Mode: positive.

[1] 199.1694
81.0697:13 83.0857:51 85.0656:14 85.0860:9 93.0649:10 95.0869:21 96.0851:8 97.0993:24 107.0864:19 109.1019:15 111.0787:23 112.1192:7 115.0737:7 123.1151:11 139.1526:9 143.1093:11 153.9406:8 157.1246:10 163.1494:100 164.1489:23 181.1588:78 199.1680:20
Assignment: Composition C12H23O2+; not identified further. This scan alone may not settle the call. Retention time: 696 s.

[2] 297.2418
81.0687:48 83.0846:18[C6H11+] 93.0704:12[C7H9+] 95.0850:48[C7H11+] 97.1006:14[C7H13+] 107.0856:21[C8H11+] 109.1014:21[C8H13+] 119.0851:13[C9H11+] 135.1176:10[C10H15+] 136.1222:11 137.1326:16[C10H17+] 151.1442:11 153.0940:13 171.0994:10 173.1336:13 189.1133:9 195.1413:11 261.2188:29 263.2466:9 279.2326:100[C18H31O2+ loss of H2O] 280.2376:41 297.2442:38[precursor]
Assignment: Composition C18H33O3+; not identified further. This scan alone may not settle the call. Estimated probability 0.98. Retention time: 694 s.

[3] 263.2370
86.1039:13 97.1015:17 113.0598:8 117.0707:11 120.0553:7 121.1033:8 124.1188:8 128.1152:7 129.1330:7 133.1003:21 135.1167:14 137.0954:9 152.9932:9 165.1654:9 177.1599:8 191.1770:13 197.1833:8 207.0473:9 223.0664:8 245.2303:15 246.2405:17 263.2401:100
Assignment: Fragments with one fitting formula: 135.1167 C10H15+, 97.1015 C7H13+. Retention time: 690 s.

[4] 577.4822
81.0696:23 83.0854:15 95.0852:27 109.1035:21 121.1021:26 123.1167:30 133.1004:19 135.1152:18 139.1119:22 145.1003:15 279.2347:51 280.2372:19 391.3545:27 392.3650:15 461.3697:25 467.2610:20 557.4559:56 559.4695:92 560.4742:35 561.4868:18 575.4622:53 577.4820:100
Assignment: Ion formula probably C36H65O5+. Retention time: 681 s.

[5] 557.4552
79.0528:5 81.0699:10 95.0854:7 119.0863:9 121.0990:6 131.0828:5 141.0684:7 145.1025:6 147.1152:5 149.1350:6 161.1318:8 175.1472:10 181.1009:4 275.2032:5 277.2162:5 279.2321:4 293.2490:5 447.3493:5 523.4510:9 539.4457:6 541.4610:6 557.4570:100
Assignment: Ion formula probably C36H61O4+. Retention time: 698 s.

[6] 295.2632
81.0699:42[C6H9+] 83.0848:45[C6H11+] 95.0849:32[C7H11+] 97.1011:34[C7H13+] 105.0695:15[C8H9+] 109.1013:36[C8H13+] 111.1174:14[C8H15+] 121.1018:27[C9H13+] 123.1166:28[C9H15+] 133.1013:25[C10H13+] 135.1165:18[C10H15+] 147.1175:24[C11H15+] 149.1320:19[C11H17+] 161.1318:15[C12H17+] 165.1287:14 175.1517:15 193.1568:17 245.2265:80[C18H29+ loss of CH6O2] 246.2320:28 263.2364:100[C18H31O+ loss of CH4O] 264.2402:18 295.2616:27[precursor]
Assignment: Likely formula C19H34O2 ([M+H]+, ion C19H35O2+). Class: Fatty Acyls. Estimated probability 0.83. Retention time: 687 s.

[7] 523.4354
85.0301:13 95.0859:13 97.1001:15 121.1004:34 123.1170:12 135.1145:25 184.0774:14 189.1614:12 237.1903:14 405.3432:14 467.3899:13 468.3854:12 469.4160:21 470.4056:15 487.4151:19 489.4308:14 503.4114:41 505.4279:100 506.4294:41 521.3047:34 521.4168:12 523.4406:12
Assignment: Ion formula probably C32H59O5+. Retention time: 698 s.

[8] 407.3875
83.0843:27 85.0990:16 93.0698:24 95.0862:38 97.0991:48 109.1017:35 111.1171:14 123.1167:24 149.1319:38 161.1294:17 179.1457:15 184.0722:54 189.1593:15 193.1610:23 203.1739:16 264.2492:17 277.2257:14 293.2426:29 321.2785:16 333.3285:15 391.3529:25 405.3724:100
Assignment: Fragments with one fitting formula: 149.1319 C11H17+, 123.1167 C9H15+, 111.1171 C8H15+, 109.1017 C8H13+, 93.0698 C7H9+. Retention time: 678 s.

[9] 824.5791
86.0957:3 124.9995:8[C2H6O4P+] 184.0732:100[C5H15NO4P+] 185.0763:6 186.0785:1 804.5545:10 805.5632:5 806.5693:15[C46H81NO8P+ loss of H2O] 807.5740:8 808.5742:3 822.5681:3 824.5812:3[precursor]
Assignment: Probably PC 38:5;O, C46H82NO9P, as [M+H]+. Estimated probability 0.89. Retention time: 697 s.

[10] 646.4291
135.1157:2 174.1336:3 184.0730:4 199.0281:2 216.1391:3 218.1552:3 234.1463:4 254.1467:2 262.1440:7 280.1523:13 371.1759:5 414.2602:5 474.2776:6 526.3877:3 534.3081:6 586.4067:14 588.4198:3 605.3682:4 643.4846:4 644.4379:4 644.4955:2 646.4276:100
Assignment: Ion formula probably C35H61NNaO8+. Retention time: 703 s.

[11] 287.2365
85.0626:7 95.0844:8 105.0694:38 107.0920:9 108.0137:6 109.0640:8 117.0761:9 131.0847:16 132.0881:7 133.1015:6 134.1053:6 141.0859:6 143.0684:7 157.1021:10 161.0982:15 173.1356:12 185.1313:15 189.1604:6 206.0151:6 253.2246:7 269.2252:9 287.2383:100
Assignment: Composition C20H31O+; not identified further. Possibly formed in the source. Retention time: 679 s.

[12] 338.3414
81.0686:3 83.0852:9[C6H11+] 86.0955:3[C5H12N+] 95.0847:8[C7H11+] 97.1020:10[C7H13+] 100.0761:5[C5H10NO+] 109.1006:3[C8H13+] 111.0816:5 111.1169:5[C8H15+] 114.0904:6[C6H12NO+] 121.1016:5[C9H13+] 123.1165:3[C9H15+] 135.1159:4[C10H15+] 139.1111:4[C9H15O+] 149.1320:5[C11H17+] 184.0742:4 184.1705:4 236.2355:3 303.3080:7 321.3162:18 322.3204:3 338.3416:100[precursor]
Assignment: Composition C22H44NO+; not identified further. Class: Fatty Acyls. Estimated probability 1.00. Retention time: 699 s.

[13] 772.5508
86.0957:3 124.9995:6[C2H6O4P+] 184.0733:100[C5H15NO4P+] 185.0768:5 627.5429:1 756.5565:8 757.5640:2 768.5866:1 769.6036:2 770.6058:13 772.5546:10[precursor]
Assignment: Probably PC 34:3;O, C42H78NO9P, as [M+H]+. Estimated probability 0.85. Retention time: 701 s.

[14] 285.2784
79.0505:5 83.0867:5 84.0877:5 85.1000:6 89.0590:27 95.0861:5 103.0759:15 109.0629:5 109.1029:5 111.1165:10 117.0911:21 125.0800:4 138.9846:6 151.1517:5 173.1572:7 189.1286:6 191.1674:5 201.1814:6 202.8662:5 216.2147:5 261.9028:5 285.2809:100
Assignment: Fragments with one fitting formula: 117.0911 C6H13O2+, 111.1165 C8H15+, 103.0759 C5H11O2+, 89.0590 C4H9O2+. Commonly read as 89.0590 (polyethylene glycol unit), though other structures fit. Retention time: 682 s.

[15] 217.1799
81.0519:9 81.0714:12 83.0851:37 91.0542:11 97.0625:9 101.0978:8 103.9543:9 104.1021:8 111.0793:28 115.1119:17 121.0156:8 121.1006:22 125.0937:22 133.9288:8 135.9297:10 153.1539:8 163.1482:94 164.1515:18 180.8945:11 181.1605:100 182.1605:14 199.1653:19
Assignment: Composition C12H25O3+; not identified further. This scan alone may not settle the call. Retention time: 696 s.

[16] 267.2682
81.0697:23[C6H9+] 83.0851:55[C6H11+] 85.1023:100 93.0720:13 95.0853:91[C7H11+] 97.1017:35[C7H13+] 98.9405:16 99.0808:14[C6H11O+] 109.1014:61[C8H13+] 111.1122:23 112.1186:15 116.9735:9 123.1161:15[C9H15+] 125.1301:15 137.0625:10 137.1331:18[C10H17+] 147.0807:15 151.1197:14 165.1633:15[C12H21+] 205.1974:15 231.0639:6 237.1130:11
Assignment: Composition C18H35O+; not identified further. Estimated probability 1.00. Retention time: 683 s.
Possible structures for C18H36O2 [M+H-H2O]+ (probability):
  stearic acid, CCCCCCCCCCCCCCCCCC(=O)O: 10%
  other: 90%

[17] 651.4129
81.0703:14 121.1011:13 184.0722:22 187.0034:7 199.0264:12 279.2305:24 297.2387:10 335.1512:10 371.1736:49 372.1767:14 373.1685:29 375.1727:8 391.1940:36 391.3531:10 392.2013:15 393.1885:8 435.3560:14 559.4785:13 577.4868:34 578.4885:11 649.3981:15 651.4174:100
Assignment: Fragments with one fitting formula: 121.1011 C9H13+, 81.0703 C6H9+. Retention time: 691 s.

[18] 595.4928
81.0688:25 83.0856:22[C6H11+] 95.0862:20[C7H11+] 97.1015:31[C7H13+] 109.1011:21[C8H13+] 121.1009:32[C9H13+] 123.1144:20 135.1165:20[C10H15+] 139.1107:29[C9H15O+] 254.1391:20 263.2365:37[C18H31O+] 279.2307:56[C18H31O2+] 281.2475:58[C18H33O2+] 299.2547:34 405.3748:34 559.4724:54[C36H63O4+ loss of 2 H2O] 561.4861:66 562.4964:23 575.4675:27 577.4820:90[C36H65O5+ loss of H2O] 578.4896:44[C36H66O5+•] 579.5027:100
Assignment: Ion formula probably C36H67O6+. Estimated probability 0.81. Retention time: 703 s.

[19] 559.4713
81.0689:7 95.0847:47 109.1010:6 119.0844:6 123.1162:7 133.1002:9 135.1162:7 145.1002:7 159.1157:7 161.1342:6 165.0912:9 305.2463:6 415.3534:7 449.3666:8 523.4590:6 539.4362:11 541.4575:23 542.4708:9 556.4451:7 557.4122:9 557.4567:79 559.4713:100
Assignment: Ion formula probably C36H63O4+. Retention time: 678 s.

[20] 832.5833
86.0956:15[C5H12N+] 124.9994:8 146.9816:39[C2H5NaO4P+] 166.0641:2 184.0730:100 185.0756:6 341.3040:5[C21H41O3+] 489.2318:3 627.5379:6 628.5328:2 646.4847:3 648.5162:2 649.5144:26 650.5178:8 651.5291:5 773.5007:8 774.5027:2 828.5557:5 829.4958:4 829.5547:6 830.5631:11 832.5803:72[precursor]
Assignment: Ion formula probably C46H84NNaO8P+. Class: Glycerophospholipids. Estimated probability 0.61. Retention time: 684 s.

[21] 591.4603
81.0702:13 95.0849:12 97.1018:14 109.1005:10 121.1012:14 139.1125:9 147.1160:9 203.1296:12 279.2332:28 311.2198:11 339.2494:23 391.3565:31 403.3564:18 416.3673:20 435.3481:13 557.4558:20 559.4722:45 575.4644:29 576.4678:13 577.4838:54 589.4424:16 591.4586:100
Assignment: Ion formula probably C36H63O6+. Another ion of the same compound would help confirm this. Retention time: 681 s.

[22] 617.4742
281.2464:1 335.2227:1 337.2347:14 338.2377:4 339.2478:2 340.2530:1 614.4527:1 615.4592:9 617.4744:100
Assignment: Ion formula probably C36H66NaO6+. Retention time: 693 s.

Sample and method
Source: Homo sapiens
Instrument: maXis 4G
Preparation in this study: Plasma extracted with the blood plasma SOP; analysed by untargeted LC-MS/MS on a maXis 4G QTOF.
Clinical group: healthy
Material: blood plasma
Dataset: Nobel twin study blood plasma
